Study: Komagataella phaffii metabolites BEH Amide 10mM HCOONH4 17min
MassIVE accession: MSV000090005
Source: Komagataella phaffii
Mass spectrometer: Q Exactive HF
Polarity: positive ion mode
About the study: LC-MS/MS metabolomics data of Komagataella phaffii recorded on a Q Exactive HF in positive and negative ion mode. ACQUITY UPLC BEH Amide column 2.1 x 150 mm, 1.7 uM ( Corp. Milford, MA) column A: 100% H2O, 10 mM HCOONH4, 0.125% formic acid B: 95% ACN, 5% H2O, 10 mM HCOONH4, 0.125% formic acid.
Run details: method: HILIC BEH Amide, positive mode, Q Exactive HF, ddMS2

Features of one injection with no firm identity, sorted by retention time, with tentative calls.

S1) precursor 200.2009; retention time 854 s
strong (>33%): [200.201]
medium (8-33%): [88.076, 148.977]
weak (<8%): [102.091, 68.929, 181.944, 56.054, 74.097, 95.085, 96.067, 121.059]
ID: Likely formula C12H25NO ([M+H]+, ion C12H26NO+).

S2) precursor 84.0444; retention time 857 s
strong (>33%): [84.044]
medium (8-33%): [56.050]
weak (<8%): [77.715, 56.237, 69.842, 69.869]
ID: Neutral losses: CO to 56.050. Likely formula C4H5NO ([M+H]+, ion C4H6NO+). A better scan would help confirm this. Confidence 0.84.
Structure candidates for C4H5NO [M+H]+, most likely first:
allyl isocyanate, C=CCN=C=O (0.07)
3-methylideneazetidin-2-one, C=C1CNC1=O (0.04)
3-ethenylaziridin-2-one, C=CC1NC1=O (0.03)
something else (0.86)

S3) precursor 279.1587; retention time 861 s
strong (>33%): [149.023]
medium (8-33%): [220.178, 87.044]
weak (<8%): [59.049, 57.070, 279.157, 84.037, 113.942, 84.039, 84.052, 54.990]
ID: Tentatively Dibutyl phthalate, CCCCOC(=O)c1ccccc1C(=O)OCCCC or a related isomer (C16H22O4, [M+H]+). Likely class: Benzene and substituted derivatives. Confidence 0.53.
Structure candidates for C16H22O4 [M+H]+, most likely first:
Dibutyl phthalate, CCCCOC(=O)c1ccccc1C(=O)OCCCC (0.53)
Diisobutyl phthalate, CC(C)COC(=O)c1ccccc1C(=O)OCC(C)C (0.10)
Octyl hydrogen phthalate, CCCCCCCCOC(=O)c1ccccc1C(=O)O (0.09)
MEHP, CCCCC(CC)COC(=O)c1ccccc1C(=O)O (0.04)
something else (0.24)

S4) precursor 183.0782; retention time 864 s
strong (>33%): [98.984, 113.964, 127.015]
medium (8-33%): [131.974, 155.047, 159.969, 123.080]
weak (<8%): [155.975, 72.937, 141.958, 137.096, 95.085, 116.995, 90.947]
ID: Neutral losses: C2H4 to 155.047, C4H8 to 127.015. Tentatively Triethyl phosphate, CCOP(=O)(OCC)OCC (C6H15O4P, [M+H]+). The call may need more than this one scan. Confidence 0.68.
Structure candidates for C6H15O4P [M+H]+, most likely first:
Triethyl phosphate, CCOP(=O)(OCC)OCC (0.68)
something else (0.32)

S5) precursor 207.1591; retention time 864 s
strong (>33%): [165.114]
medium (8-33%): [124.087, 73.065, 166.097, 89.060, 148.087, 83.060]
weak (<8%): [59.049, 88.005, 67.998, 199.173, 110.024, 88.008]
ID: Likely formula C10H22O4 ([M+H]+, ion C10H23O4+).

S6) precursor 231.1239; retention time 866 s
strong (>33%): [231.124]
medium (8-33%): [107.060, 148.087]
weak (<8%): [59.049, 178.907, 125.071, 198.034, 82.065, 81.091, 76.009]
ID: Likely formula C12H14N4O ([M+H]+, ion C12H15N4O+). Confidence 0.80.

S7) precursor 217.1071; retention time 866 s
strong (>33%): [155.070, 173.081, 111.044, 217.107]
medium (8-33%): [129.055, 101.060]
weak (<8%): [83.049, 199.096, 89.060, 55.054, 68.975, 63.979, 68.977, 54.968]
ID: Tentatively Lactone G (AA-DEG), O=C1CCCCC(=O)OCCOCCO1 or a related isomer (C10H16O5, [M+H]+). Confidence 0.61.
Structure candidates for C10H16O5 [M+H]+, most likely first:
Lactone G (AA-DEG), O=C1CCCCC(=O)OCCOCCO1 (0.34)
something else (0.66)

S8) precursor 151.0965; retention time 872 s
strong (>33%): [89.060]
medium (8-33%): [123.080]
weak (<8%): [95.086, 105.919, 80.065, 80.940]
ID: Likely Triethylene glycol, OCCOCCOCCO (C6H14O4, [M+H]+). Likely class: Organooxygen compounds. Confidence 0.79.
Structure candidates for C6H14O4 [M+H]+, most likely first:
Triethylene glycol, OCCOCCOCCO (0.79)
something else (0.21)

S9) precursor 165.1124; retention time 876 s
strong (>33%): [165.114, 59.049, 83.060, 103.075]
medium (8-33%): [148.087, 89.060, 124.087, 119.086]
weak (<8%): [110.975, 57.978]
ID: Neutral losses: NH3 to 148.087. Low-mass fragments fit 103.075 C5H11O2+, 83.060 C4H7N2+, 59.049 C3H7O+.

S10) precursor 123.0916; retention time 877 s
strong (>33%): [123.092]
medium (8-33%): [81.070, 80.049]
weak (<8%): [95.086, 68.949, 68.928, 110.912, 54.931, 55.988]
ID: Likely formula C7H10N2 ([M+H]+, ion C7H11N2+).

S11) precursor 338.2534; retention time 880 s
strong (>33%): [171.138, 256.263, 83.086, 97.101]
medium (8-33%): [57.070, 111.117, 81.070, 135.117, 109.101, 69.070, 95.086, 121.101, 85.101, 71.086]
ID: Best ion formula, uncertain: C16H36NO6+. Confidence 0.61.

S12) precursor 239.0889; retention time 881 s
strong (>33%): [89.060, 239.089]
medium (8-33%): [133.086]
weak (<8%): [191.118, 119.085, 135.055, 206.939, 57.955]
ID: Tentatively Lactone G (AA-DEG), O=C1CCCCC(=O)OCCOCCO1 (C10H16O5, [M+Na]+). Another ion of the same compound would help confirm this. Confidence 0.58.

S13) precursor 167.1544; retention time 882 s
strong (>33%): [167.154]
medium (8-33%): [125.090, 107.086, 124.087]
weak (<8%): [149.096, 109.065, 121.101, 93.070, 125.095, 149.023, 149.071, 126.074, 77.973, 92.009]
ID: Best ion formula, uncertain: C10H19N2+. The call may need more than this one scan.

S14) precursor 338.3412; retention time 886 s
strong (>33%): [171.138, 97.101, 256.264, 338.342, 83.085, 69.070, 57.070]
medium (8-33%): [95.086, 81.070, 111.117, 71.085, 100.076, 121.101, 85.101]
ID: Ion formula C22H44NO+; adduct and structure open. Confidence 0.99.

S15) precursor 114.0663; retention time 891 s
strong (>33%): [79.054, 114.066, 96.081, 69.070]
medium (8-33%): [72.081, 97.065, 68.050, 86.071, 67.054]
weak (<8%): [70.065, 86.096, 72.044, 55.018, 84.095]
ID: Neutral losses: CO to 86.071. Ion formula C4H8N3O+; adduct and structure open.

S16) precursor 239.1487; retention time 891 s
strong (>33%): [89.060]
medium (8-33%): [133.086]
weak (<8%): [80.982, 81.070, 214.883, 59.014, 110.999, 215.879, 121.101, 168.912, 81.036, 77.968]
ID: Tentatively pentaethylene glycol, OCCOCCOCCOCCOCCO (C10H22O6, [M+H]+). Confidence 0.52.
Structure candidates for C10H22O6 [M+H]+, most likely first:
pentaethylene glycol, OCCOCCOCCOCCOCCO (0.52)
something else (0.48)

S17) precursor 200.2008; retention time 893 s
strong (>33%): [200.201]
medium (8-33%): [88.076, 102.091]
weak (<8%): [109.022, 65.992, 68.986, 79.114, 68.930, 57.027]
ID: Likely formula C12H25NO ([M+H]+, ion C12H26NO+).

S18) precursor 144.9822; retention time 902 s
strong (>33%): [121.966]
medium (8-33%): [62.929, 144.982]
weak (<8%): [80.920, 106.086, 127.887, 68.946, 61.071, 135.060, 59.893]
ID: Reads as inorganic or metal-containing ion. Confidence 0.65.

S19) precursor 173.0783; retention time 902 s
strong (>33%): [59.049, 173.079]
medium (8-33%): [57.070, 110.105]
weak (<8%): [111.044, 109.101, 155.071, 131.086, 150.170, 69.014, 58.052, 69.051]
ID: Best ion formula, uncertain: C6H14NaO4+. Confidence 0.66.

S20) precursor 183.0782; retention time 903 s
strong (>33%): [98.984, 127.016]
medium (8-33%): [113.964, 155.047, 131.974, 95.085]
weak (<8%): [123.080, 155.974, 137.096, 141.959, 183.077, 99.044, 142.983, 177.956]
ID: Neutral losses: C2H4 to 155.047, C4H8 to 127.016. Tentatively Triethyl phosphate, CCOP(=O)(OCC)OCC (C6H15O4P, [M+H]+). The call may need more than this one scan. Confidence 0.68.
Structure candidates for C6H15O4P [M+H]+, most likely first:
Triethyl phosphate, CCOP(=O)(OCC)OCC (0.68)
something else (0.32)

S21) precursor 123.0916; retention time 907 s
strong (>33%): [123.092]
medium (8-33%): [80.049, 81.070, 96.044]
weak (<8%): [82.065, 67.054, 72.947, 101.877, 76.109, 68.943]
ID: Likely formula C7H10N2 ([M+H]+, ion C7H11N2+). Confidence 0.83.

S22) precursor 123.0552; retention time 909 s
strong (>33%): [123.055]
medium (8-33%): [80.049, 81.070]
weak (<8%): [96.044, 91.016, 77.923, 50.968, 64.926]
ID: Neutral losses: HCN to 96.044, HNCO to 80.049. Ion formula C6H7N2O+; adduct and structure open. A better scan would help confirm this.

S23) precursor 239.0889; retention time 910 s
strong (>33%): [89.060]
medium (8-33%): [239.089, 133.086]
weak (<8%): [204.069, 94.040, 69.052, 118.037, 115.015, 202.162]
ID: Best ion formula, uncertain: C10H16NaO5+. Confidence 0.51.
Structure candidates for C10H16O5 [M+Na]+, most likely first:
CC1(C)OC2C(O)C3OC3C(CO)C2O1 (0.12)
something else (0.88)

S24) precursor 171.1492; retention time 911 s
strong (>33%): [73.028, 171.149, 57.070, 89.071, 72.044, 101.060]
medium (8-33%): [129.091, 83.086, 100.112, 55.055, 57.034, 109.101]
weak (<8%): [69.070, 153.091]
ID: Likely formula C9H18N2O ([M+H]+, ion C9H19N2O+). Confidence 0.98.
Structure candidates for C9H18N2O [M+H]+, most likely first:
3-Cyclohexyl-1,1-dimethylurea, CN(C)C(=O)NC1CCCCC1 (0.27)
N,N,4,4,6-pentamethyl-5,6-dihydro-1,3-oxazin-2-amine, CC1CC(C)(C)N=C(N(C)C)O1 (0.05)
something else (0.68)

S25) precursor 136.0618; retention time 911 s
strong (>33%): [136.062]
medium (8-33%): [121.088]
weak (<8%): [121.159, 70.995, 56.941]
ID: Best ion formula, uncertain: C5H6N5+.

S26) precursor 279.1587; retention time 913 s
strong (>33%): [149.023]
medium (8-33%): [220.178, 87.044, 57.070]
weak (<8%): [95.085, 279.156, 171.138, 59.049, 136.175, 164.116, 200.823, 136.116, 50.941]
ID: Likely formula C16H22O4 ([M+H]+, ion C16H23O4+). Likely class: Benzene and substituted derivatives. Confidence 0.89.
Structure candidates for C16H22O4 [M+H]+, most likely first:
Dibutyl phthalate, CCCCOC(=O)c1ccccc1C(=O)OCCCC (0.30)
Diisobutyl phthalate, CC(C)COC(=O)c1ccccc1C(=O)OCC(C)C (0.09)
Octyl hydrogen phthalate, CCCCCCCCOC(=O)c1ccccc1C(=O)O (0.05)
something else (0.56)

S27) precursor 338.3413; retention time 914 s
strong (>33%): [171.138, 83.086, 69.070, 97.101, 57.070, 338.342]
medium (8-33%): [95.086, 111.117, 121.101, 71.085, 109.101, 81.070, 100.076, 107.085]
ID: Ion formula C22H44NO+; adduct and structure open. Confidence 0.99.

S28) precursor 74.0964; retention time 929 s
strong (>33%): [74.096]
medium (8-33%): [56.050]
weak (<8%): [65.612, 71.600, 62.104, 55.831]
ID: Ion formula C4H12N+; adduct and structure open. May be an in-source fragment.

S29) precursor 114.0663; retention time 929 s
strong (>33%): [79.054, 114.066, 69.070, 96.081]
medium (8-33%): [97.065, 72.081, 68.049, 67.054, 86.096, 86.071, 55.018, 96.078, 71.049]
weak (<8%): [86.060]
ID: Best ion formula, uncertain: C4H8N3O+.
